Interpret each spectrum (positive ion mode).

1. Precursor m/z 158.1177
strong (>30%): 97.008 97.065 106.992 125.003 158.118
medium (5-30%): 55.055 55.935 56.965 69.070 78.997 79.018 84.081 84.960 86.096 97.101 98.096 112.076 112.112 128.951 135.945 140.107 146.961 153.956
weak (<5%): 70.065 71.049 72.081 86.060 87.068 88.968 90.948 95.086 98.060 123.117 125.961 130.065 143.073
Composition C8H16NO2+; not identified further. This scan alone may not settle the call. Some main peaks are unassigned, so the spectrum may be mixed. tR 1.8 min.

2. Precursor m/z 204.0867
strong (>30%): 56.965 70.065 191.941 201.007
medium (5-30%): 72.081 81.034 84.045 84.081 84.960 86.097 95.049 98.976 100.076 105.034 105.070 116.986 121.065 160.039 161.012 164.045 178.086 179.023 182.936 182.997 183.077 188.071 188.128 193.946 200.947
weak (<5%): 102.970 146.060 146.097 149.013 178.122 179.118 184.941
Composition C8H14NO5+; not identified further. This scan alone may not settle the call. Some main peaks are unassigned, so the spectrum may be mixed. tR 1.8 min.

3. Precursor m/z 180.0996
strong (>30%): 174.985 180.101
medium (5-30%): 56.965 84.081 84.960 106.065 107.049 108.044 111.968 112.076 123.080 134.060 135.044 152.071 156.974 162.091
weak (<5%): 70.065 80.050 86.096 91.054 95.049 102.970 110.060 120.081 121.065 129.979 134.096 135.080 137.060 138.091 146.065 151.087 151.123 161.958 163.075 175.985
Composition C8H15NNaO2+; not identified further. Another ion of the same compound would help confirm this. tR 1.8 min.

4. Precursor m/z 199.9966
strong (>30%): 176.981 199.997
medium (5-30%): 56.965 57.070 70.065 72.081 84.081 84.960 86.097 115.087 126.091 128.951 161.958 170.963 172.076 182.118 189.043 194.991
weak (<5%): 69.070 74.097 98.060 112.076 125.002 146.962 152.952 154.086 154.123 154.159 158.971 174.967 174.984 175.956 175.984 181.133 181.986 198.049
Reads as inorganic or metal-containing ion. tR 1.8 min.

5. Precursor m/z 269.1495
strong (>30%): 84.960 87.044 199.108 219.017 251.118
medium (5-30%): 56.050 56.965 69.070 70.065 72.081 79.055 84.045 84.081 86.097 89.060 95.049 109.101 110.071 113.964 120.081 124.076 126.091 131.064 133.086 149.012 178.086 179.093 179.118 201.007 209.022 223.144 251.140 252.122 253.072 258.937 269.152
Ion formula probably C13H21N2O4+. tR 1.8 min.

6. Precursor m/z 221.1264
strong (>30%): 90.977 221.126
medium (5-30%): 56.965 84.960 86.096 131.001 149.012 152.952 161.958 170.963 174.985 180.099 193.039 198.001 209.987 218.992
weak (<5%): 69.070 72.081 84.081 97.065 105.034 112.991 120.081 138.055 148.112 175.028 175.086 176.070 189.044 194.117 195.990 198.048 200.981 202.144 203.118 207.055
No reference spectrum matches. Formula: undetermined. Low-mass fragments fit 148.112 C10H14N+, 120.081 C8H10N+, 86.096 C5H12N+, 84.081 C5H10N+, 72.081 C4H10N+, 69.070 C5H9+. tR 1.8 min.

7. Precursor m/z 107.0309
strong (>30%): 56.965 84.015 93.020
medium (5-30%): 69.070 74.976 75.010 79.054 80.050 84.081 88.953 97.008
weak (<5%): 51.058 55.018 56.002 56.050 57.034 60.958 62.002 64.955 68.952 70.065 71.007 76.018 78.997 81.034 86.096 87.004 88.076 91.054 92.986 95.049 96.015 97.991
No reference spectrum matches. Formula: undetermined. tR 1.8 min.

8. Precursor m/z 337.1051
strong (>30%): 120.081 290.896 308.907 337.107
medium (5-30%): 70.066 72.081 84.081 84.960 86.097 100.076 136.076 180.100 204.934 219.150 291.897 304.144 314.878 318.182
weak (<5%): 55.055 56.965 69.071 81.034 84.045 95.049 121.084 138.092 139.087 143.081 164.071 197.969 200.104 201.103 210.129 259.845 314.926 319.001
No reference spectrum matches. Formula: undetermined. Low-mass fragments fit 143.081 C6H11N2O2+, 139.087 C7H11N2O+, 138.092 C8H12NO+, 136.076 C8H10NO+, 120.081 C8H10N+, 100.076 C5H10NO+, 86.097 C5H12N+, 84.081 C5H10N+, 84.045 C4H6NO+, 81.034 C5H5O+, 72.081 C4H10N+, 70.066 C4H8N+, 69.071 C5H9+, 55.055 C4H7+. tR 1.8 min.

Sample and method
Organism or sample type: Homo sapiens
MS platform: Q Exactive
Study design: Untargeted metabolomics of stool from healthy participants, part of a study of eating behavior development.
Material: stool
Method: C18 RP-UHPLC, Q Exactive, positive mode
Clinical group: healthy
Extract: ethanol-water (9:1)
Study: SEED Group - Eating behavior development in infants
Keywords: Metabolomics
